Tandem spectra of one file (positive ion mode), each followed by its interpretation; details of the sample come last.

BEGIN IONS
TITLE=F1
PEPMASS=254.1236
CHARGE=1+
98.0601 15 C5H8NO+ (loss of C4H12O6)
104.0707 20 C4H10NO2+ (loss of C5H10O5)
122.0813 19 C4H12NO3+ (loss of C5H8O4)
128.0707 33 C6H10NO2+ (loss of C3H10O5)
140.0707 16 C7H10NO2+ (loss of C2H10O5)
146.0813 100 C6H12NO3+ (loss of C3H8O4)
200.0918 26 C9H14NO4+ (loss of 3 H2O)
218.1026 94 C9H16NO5+ (loss of 2 H2O)
236.1129 84 C9H18NO6+ (loss of H2O)
254.1202 22
END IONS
Tentatively O=CC(NCC(O)CO)C(O)C(O)C(O)CO or a related isomer (C9H19NO7, [M+H]+). Observed at 21 s.

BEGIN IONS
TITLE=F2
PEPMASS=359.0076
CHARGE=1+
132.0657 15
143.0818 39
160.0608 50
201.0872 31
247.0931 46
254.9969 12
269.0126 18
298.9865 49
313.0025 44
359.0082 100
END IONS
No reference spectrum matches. No confident formula. Mass differences fit CH2O2 to 313.0025, C2H4O2 to 298.9865. By mass alone: 143.0818 C6H11N2O2+, 132.0657 C5H10NO3+. Observed at 24 s.

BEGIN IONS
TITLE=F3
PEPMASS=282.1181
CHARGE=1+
104.0708 56 C4H10NO2+ (loss of C6H10O6)
118.0501 50 C4H8NO3+ (loss of C6H12O5)
130.0501 50 C5H8NO3+ (loss of C5H12O5)
132.0657 60 C5H10NO3+ (loss of C5H10O5)
136.0618 79
176.0921 79 C7H14NO4+ (loss of C3H6O4)
236.1131 48 C9H18NO6+ (loss of CH2O2)
246.0973 50 C10H16NO6+ (loss of 2 H2O)
264.1073 49 C10H18NO7+ (loss of H2O)
282.1201 100 precursor
END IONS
Ion C10H20NO8+, likely [M+H]+ of C10H19NO8; structure open. Observed at 25 s.
Chance of each structure for C10H19NO8 [M+H]+: 2-[bis(2,3-dihydroxypropyl)amino]butanedioic acid, O=C(O)CC(C(=O)O)N(CC(O)CO)CC(O)CO, p=0.21; CC(=O)OCC(NCC(O)C(O)C(O)CO)C(=O)O, p=0.03; O=C(O)CC(O)CC(NCC(O)C(O)CO)C(=O)O (in silico), p=0.03; none of these, p=0.73

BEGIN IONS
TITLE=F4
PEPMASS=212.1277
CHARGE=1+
98.0602 8 C5H8NO+ (loss of C6H10O2)
108.0810 100 C7H10N+ (loss of C4H8O3)
125.0711 12
126.0551 8 C6H8NO2+ (loss of C5H10O)
152.0708 8 C8H10NO2+ (loss of C3H8O)
176.0709 10
184.0608 20
194.0813 25
194.1178 20 C11H16NO2+ (loss of H2O)
212.1272 98 precursor
END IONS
Ion C11H18NO3+, likely [M+H]+ of C11H17NO3; structure open. Observed at 26 s.

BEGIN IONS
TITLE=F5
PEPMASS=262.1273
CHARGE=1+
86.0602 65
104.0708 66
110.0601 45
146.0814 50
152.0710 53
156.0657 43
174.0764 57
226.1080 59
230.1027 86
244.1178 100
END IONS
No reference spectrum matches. No confident formula. Mass differences fit H2O to 244.1178. By mass alone: 156.0657 C7H10NO3+, 146.0814 C6H12NO3+, 110.0601 C6H8NO+, 104.0708 C4H10NO2+, 86.0602 C4H8NO+. Observed at 36 s.

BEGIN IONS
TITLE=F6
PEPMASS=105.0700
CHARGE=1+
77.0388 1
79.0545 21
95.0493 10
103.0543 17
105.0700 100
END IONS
Ion formula C8H9+; adduct and structure open. Observed at 44 s.

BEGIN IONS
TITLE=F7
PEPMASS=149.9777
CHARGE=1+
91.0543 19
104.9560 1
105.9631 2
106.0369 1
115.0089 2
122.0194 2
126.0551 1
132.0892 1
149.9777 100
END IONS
Ion formula C4H5ClNOS+; adduct and structure open. Observed at 88 s.

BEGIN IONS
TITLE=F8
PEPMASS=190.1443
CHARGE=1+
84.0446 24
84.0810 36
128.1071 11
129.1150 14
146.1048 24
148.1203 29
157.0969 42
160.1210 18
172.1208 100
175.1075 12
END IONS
Ion formula probably C9H20NO3+. This ion alone may not settle the call. Observed at 136 s.

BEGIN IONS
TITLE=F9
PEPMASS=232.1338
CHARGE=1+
100.1122 3 C6H14N+ (loss of C8H4O2)
104.0707 5 C4H10NO2+ (loss of C10H8)
117.0700 12 C9H9+ (loss of C5H9NO2)
137.0599 7 C8H9O2+ (loss of C6H9N)
145.0650 7 C10H9O+ (loss of C4H9NO)
173.1174 2
177.0913 5 C11H13O2+ (loss of C3H5N)
204.1597 18
217.1101 8 C13H15NO2+•
232.1336 100 precursor
END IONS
Ion formula probably C14H18NO2+. Observed at 137 s.

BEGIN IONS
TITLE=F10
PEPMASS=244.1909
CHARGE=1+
86.0602 82 C4H8NO+ (loss of C9H18O2)
123.0806 21
124.0839 31
125.0962 27
140.1071 12 C8H14NO+ (loss of C5H12O2)
143.1068 85 C8H15O2+ (loss of C5H11NO)
152.0791 12
185.1175 13 C10H17O3+ (loss of C3H9N)
226.1441 29
244.1912 100 precursor
END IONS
Ion formula probably C13H26NO3+. Observed at 143 s.

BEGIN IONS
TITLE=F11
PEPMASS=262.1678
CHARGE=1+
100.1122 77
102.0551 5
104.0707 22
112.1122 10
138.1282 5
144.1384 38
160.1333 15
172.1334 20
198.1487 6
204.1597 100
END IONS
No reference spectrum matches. No confident formula. By mass alone: 144.1384 C8H18NO+, 112.1122 C7H14N+, 100.1122 C6H14N+. Observed at 152 s.

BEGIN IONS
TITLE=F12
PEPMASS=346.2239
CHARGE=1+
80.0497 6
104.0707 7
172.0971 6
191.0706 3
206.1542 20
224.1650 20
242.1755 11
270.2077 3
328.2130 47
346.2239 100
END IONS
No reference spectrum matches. Formula candidates: C17H32NO6+, score 0.79. If right, neutral C17H31NO6, [M+H]+. If C17H32NO6+: fragments: 328.2130 C17H30NO5+, 270.2077 C15H28NO3+, 242.1755 C13H24NO3+, 224.1650 C13H22NO2+, 172.0971 C8H14NO3+, 104.0707 C4H10NO2+, 80.0497 C5H6N+. Mass differences fit H2O to 328.2130. Observed at 162 s.

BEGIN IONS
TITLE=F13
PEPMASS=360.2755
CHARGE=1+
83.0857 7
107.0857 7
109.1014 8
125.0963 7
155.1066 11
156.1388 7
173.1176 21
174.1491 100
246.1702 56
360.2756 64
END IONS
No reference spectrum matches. Formula candidates: C19H38NO5+, score 0.83. If C19H38NO5+: assigned ions: 246.1702 C12H24NO4+, 174.1491 C9H20NO2+, 173.1176 C9H17O3+, 156.1388 C9H18NO+, 155.1066 C9H15O2+, 109.1014 C8H13+, 107.0857 C8H11+, 83.0857 C6H11+. Observed at 219 s.

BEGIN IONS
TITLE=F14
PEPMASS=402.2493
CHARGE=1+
99.0442 29 C5H7O2+
123.0806 43
165.0913 57 C10H13O2+
167.0707 30 C9H11O3+
183.1019 38 C10H15O3+
267.1597 27 C15H23O4+ (loss of C5H13NO3)
331.1133 23
331.1908 52 C20H27O4+ (loss of H9NO3)
349.2018 100 C20H29O5+ (loss of 2 H2O + NH3)
384.1540 23
END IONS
Ion C20H36NO7+, likely [M+NH4]+ of C20H32O7; structure open. Observed at 225 s.

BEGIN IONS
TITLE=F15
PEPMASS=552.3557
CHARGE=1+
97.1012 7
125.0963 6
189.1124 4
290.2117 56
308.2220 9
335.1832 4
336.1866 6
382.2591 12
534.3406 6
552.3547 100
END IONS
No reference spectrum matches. Formula candidates: C30H50NO8+, score 0.16. By mass alone: 97.1012 C7H13+. Observed at 270 s.

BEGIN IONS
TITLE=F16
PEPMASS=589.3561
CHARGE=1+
97.1013 72 C7H13+
107.0856 37 C8H11+
121.1014 43
125.0962 100
139.1118 57 C9H15O+
189.1122 79 C9H17O4+
203.1277 49 C10H19O4+
227.1281 54 C12H19O4+
241.1435 46 C13H21O4+
553.3360 33 C30H49O9+ (loss of 2 H2O)
END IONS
Ion formula probably C30H53O11+. Observed at 319 s.

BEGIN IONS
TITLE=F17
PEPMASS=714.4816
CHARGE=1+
81.0702 36 C6H9+
93.0701 30 C7H9+
95.0859 31 C7H11+
97.1013 46 C7H13+
107.0855 42 C8H11+
125.0963 69
189.1126 51 C9H17O4+
227.1275 43 C12H19O4+
293.2116 100 C18H29O3+
369.2281 23 C20H33O6+
END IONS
Ion C38H68NO11+, likely [M+NH4]+ of C38H64O11; structure open. Observed at 402 s.

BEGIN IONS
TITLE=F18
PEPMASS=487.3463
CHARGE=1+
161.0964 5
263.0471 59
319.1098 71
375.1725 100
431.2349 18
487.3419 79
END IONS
Ion formula probably C26H48NO7+. The selected precursor is its M+1 isotope peak. Observed at 413 s.

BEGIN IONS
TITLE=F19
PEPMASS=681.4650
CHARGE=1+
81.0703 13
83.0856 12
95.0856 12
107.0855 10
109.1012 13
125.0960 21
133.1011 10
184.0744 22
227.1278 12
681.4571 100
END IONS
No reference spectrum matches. No confident formula. By mass alone: 109.1012 C8H13+, 107.0855 C8H11+, 95.0856 C7H11+, 83.0856 C6H11+, 81.0703 C6H9+. Observed at 417 s.

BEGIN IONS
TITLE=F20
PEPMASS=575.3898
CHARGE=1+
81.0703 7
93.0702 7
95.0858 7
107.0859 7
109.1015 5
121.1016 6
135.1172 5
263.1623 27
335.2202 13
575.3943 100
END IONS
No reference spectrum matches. Formula candidates: C32H56NaO7+, score 0.11. By mass alone: 135.1172 C10H15+, 109.1015 C8H13+, 107.0859 C8H11+, 95.0858 C7H11+, 93.0702 C7H9+, 81.0703 C6H9+. Observed at 430 s.

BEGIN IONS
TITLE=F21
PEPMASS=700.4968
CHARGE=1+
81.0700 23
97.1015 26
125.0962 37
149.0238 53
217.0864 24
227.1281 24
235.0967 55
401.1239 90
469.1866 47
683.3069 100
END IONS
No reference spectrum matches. No confident formula. By mass alone: 97.1015 C7H13+, 81.0700 C6H9+. Observed at 439 s.

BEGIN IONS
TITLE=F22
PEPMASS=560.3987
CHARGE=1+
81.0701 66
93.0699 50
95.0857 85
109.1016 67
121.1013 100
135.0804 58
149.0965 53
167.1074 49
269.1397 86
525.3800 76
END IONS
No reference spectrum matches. Formula candidates: C30H58NO6S+, score 0.13. By mass alone: 167.1074 C10H15O2+, 109.1016 C8H13+, 95.0857 C7H11+, 93.0699 C7H9+, 81.0701 C6H9+. Observed at 443 s.

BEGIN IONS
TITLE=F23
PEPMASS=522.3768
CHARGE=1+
81.0704 4 C6H9+
95.0858 5 C7H11+
99.0445 4 C5H7O2+
119.0854 4 C9H11+
122.1040 3
133.1011 3
210.1106 41 C9H17NNaO3+
266.1380 6 C14H20NO4+
313.2751 4 C19H37O3+
522.3803 100 precursor
END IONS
Ion C28H53NNaO6+, likely [M+Na]+ of C28H53NO6; structure open. Observed at 446 s.

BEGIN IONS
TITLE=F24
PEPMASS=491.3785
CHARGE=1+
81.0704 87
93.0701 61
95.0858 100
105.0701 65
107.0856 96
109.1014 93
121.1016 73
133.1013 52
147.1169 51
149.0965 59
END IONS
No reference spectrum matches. Formula candidates: C27H55O5S+, score 0.13. By mass alone: 147.1169 C11H15+, 109.1014 C8H13+, 107.0856 C8H11+, 105.0701 C8H9+, 95.0858 C7H11+, 93.0701 C7H9+, 81.0704 C6H9+. Observed at 451 s.

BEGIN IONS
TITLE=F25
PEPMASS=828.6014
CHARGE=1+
83.0860 9 C6H11+
89.0597 23 C4H9O2+
93.0699 9 C7H9+
95.0857 16 C7H11+
107.0858 8 C8H11+
109.1014 11 C8H13+
121.1019 13
125.0965 11
149.0967 10
309.2790 100 C20H37O2+
END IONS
Tentatively CCCCCCCCC=CCCCCCCCC(=O)OCCOCCOCCOCCOCCOCCOCCOCCOCCOCCOCCOCCO or a related isomer (C42H82O14, [M+NH4]+). This scan alone may not settle the call. Observed at 452 s.
Chance of each structure for C42H82O14 [M+NH4]+: CCCCCCCCC=CCCCCCCCC(=O)OCCOCCOCCOCCOCCOCCOCCOCCOCCOCCOCCOCCO, p=0.58; none of these, p=0.42

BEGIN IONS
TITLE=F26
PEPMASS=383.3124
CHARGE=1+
81.0702 22 C6H9+
83.0858 6 C6H11+
95.0857 11 C7H11+
97.0648 7 C6H9O+
97.1013 6 C7H13+
109.0648 10 C7H9O+
109.1013 6 C8H13+
133.1012 5
301.2896 7
383.3139 100 precursor
END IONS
Ion C21H44NaO4+, likely [M+Na]+ of C21H44O4; structure open. This ion alone may not settle the call. Observed at 463 s.

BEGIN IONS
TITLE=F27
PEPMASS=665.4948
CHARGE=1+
95.0858 3 C7H11+
107.0859 2 C8H11+
109.0655 2 C7H9O+
109.1014 2 C8H13+
119.0858 2 C9H11+
209.0792 4 C9H14NaO4+
313.2759 4
353.2311 20
409.2568 12 C21H38NaO6+
665.4978 100 precursor
END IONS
Ion formula probably C37H70NaO8+. Observed at 479 s.

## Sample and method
Source given for the study: Homo sapiens
Acquired on: Q Exactive
Extract: ethanol
Setting: house
Material: surface swab
Study: Homechem LCMS data
Repository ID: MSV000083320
